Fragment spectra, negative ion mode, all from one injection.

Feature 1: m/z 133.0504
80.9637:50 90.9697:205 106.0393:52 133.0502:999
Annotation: Tentative composition C5H9O4-. This scan alone may not settle the call. RT 1280 s. Collision energy 35.

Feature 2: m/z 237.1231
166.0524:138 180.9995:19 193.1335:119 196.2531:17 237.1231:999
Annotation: Tentative composition C12H17N2O3-. RT 1284 s. Collision energy 35.

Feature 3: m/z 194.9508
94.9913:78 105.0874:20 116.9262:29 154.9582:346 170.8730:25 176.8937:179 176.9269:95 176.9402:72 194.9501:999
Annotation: Likely inorganic or metal-containing ion. Estimated probability 0.80. RT 1277 s. Collision energy 35.

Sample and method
Species: Mus musculus
MS platform: Thermo Q Exactive Orbitrap
Study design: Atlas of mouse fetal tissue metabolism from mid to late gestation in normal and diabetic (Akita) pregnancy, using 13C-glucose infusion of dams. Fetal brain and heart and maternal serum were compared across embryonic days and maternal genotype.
Material: fetal brain
Time: embryonic day 15
Genotype: wild type dam
Treatment: 13C-glucose infusion of dam for 3 hours
Health: normal pregnancy (euglycemic)
Project: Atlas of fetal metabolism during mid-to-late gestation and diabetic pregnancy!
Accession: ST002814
